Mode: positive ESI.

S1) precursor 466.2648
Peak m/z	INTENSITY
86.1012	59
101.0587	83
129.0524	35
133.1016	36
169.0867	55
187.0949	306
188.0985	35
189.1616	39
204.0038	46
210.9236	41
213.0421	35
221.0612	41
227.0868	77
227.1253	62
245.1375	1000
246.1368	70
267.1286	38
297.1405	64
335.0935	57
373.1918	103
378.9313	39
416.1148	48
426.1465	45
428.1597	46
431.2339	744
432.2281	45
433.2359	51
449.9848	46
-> Likely formula C21H36O10 ([M+NH4]+, ion C21H40NO10+). Another ion of the same compound would help confirm this. Confidence 0.86. tR 253 s.

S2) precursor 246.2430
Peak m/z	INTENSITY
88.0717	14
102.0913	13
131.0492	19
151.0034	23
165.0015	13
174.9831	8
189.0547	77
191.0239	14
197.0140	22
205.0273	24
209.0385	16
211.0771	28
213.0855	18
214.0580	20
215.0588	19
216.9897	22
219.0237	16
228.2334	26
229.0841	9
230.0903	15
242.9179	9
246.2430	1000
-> Composition C14H32NO2+; not identified further. This scan alone may not settle the call. tR 254 s.

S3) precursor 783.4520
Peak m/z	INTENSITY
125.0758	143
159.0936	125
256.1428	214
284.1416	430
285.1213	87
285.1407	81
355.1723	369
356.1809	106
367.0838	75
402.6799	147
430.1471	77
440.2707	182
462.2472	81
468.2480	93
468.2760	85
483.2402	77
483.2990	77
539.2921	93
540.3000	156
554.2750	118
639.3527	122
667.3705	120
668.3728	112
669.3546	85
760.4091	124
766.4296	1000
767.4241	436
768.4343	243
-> Ion formula probably C38H59N10O8+. Another ion of the same compound would help confirm this. Confidence 0.61. tR 258 s.

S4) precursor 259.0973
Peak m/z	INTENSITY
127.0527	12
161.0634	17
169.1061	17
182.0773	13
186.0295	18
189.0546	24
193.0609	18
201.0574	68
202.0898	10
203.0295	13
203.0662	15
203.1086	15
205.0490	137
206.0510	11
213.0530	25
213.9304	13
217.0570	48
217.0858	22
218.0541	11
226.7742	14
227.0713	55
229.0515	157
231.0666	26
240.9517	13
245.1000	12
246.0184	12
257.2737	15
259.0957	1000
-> Composition C15H15O4+; not identified further. tR 258 s.

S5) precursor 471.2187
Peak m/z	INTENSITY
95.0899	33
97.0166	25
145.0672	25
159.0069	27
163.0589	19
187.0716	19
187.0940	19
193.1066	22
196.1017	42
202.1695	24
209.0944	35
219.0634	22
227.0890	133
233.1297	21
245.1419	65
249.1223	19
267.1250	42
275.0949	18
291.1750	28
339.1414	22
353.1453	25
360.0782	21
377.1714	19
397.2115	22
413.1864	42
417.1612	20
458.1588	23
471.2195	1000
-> Likely formula C21H36O10 ([M+Na]+, ion C21H36NaO10+). This scan alone may not settle the call. Confidence 0.91. tR 260 s.

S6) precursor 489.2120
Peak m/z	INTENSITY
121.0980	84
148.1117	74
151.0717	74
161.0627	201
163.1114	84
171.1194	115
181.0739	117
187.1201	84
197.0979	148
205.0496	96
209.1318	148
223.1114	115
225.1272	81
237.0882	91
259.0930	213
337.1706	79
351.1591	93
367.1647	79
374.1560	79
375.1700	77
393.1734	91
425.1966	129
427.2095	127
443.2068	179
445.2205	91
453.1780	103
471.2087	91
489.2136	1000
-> Assigned ions: 443.2068 C25H31O7+, 427.2095 C25H31O6+, 425.1966 C25H29O6+, 209.1318 C16H17+. Ion formula probably C26H33O9+. tR 260 s.

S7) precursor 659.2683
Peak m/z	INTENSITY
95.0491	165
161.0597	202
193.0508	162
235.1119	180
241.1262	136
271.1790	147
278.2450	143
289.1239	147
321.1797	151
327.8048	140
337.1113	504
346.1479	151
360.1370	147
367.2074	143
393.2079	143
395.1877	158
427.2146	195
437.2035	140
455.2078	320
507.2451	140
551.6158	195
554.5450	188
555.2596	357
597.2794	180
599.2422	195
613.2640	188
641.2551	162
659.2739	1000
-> Ranked ion formulas (unconfirmed): C29H43N2O15+, score 0.20. Mass differences fit H2O to 641.2551, CH2O2 to 613.2640. tR 261 s.

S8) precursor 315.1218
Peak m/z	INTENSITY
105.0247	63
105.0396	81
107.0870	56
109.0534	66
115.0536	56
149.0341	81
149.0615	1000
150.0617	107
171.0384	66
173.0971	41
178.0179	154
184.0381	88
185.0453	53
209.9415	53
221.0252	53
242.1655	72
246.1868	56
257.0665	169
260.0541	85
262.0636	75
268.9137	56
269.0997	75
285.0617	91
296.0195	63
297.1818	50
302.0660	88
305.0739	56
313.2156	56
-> Composition C18H19O5+; not identified further. This scan alone may not settle the call. Some main peaks are unassigned, so the spectrum may be mixed. tR 262 s.

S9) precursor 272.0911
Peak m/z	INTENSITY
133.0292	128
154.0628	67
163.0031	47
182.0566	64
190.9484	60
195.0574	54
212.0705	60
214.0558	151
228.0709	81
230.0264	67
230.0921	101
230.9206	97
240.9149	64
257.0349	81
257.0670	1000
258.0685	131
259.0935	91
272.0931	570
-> Likely formula C15H13NO4 ([M+H]+, ion C15H14NO4+). This scan alone may not settle the call. Confidence 0.93. tR 264 s.

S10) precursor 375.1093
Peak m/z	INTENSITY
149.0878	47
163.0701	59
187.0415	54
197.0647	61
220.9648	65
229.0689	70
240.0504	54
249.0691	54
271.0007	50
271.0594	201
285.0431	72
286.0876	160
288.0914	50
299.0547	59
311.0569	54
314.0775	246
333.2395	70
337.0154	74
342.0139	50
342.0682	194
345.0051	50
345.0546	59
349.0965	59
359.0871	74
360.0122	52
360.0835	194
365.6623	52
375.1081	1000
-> Ion formula probably C19H19O8+. This scan alone may not settle the call. tR 266 s.

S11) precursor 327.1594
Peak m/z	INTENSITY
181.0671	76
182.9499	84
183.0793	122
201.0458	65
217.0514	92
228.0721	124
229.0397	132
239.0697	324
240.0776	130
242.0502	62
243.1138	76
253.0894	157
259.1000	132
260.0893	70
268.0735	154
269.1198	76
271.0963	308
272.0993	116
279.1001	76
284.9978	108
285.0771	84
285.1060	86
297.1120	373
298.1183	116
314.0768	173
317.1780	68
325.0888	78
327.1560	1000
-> Likely formula C20H22O4 ([M+H]+, ion C20H23O4+). tR 267 s.

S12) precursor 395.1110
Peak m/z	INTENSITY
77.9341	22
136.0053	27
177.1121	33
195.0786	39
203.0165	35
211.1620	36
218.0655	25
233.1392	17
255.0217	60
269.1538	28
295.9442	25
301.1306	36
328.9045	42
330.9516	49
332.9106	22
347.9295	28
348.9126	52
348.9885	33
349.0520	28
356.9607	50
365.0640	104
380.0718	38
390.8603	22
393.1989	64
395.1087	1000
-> Ion formula probably C20H20NaO7+. This scan alone may not settle the call. tR 272 s.

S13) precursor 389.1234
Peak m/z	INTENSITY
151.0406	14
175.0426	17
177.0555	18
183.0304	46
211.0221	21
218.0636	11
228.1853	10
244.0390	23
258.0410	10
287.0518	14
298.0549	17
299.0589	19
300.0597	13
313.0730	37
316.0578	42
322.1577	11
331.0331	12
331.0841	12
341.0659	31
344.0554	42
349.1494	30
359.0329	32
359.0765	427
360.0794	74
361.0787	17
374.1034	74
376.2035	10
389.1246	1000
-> Tentatively 3'-Demethylnobiletin, COc1ccc(-c2cc(=O)c3c(OC)c(OC)c(OC)c(OC)c3o2)cc1O or a related isomer (C20H20O8, [M+H]+). This scan alone may not settle the call. Confidence 0.54. tR 275 s.
Chance of each structure for C20H20O8 [M+H]+: 4'-hydroxy-3',5,6,7,8-pentamethoxyflavone, COc1cc(-c2cc(=O)c3c(OC)c(OC)c(OC)c(OC)c3o2)ccc1O 0.15; 3'-Demethylnobiletin, COc1ccc(-c2cc(=O)c3c(OC)c(OC)c(OC)c(OC)c3o2)cc1O 0.09; other 0.76

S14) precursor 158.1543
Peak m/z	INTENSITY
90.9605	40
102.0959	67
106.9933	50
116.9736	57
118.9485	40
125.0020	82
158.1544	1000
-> Composition C9H20NO+; not identified further. This scan alone may not settle the call. tR 278 s.

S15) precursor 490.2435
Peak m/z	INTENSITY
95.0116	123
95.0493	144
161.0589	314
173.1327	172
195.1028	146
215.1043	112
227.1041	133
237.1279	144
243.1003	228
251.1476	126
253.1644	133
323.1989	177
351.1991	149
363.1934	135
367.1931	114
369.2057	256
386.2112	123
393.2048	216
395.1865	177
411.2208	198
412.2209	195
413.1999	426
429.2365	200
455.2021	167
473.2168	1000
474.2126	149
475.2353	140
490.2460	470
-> Ion formula probably C26H36NO8+. Confidence 0.82. tR 279 s.
Chance of each structure for C26H32O8 [M+NH4]+: Terretonin A, C=C1CC2C3(C)CCC(=O)C(C)(C)C3=C(O)C(=O)C2(C)C2C(=O)OC(C)(C(=O)OC)C(=O)C12C 0.12; CC1(C)OC2CC(=O)OCC23C1CC(O)C1(C)C3CCC2(C)C(c3ccoc3)OC(=O)C3OC321 0.10; COC(=O)C1(C)CC2C(C)=C3CC(=O)OC(C)(C)C3=CCC2(C)C23C(=O)OC(OC(C)C2=O)C13 0.04; other 0.74

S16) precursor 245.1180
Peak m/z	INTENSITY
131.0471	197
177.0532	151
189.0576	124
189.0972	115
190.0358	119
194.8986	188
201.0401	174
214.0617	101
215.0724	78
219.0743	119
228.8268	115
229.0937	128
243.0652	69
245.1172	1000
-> Ion formula probably C15H17O3+. This scan alone may not settle the call. tR 280 s.

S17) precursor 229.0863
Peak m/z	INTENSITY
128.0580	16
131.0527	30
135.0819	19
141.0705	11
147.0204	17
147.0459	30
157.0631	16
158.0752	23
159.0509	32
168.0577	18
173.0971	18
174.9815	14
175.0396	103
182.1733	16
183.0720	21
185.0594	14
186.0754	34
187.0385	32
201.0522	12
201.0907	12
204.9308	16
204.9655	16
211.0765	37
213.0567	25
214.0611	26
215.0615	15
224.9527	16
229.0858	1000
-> Main product ions: 211.0765 C14H11O2+, 175.0396 C10H7O3+. Composition C14H13O3+; not identified further. tR 280 s.

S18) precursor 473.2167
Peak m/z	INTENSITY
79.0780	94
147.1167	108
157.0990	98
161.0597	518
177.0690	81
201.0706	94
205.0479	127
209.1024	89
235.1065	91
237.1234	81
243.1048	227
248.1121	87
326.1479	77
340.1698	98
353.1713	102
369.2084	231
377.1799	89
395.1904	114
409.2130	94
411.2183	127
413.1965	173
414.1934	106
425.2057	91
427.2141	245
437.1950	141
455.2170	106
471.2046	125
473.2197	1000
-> Ion formula probably C26H33O8+. Confidence 0.60. tR 281 s.
Chance of each structure for C26H32O8 [M+H]+: CC1(C)OC2CC(=O)OCC23C1CC(O)C1(C)C3CCC2(C)C(c3ccoc3)OC(=O)C3OC321 0.11; Isoobacunoic acid, CC1(C)OC(CC(=O)O)C2(C)C1CC(=O)C1(C)C2CCC2(C)C(c3ccoc3)OC(=O)C3OC321 0.05; other 0.84

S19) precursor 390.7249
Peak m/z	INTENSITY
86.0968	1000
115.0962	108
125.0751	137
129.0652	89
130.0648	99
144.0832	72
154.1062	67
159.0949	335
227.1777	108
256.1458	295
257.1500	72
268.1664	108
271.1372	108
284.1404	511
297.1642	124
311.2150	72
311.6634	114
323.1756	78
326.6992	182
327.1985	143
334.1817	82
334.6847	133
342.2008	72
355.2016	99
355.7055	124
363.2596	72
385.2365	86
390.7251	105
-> By mass alone: 130.0648 C9H8N+, 86.0968 C5H12N+. Possible markers: 86.0968 (leucine or isoleucine immonium). tR 284 s.

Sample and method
Organism or sample type: Citrus sinensis
Mass spectrometer: maXis 4G
Study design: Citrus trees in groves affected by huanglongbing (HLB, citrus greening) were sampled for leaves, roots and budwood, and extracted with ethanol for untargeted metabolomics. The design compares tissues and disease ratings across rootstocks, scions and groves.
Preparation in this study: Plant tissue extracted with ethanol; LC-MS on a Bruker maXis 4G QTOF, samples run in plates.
Genotype: rootstock: Swingle
Hlb disease rating: 3.5
Strain: Hamlin
Material: Budwood
Health: Sick
Dataset: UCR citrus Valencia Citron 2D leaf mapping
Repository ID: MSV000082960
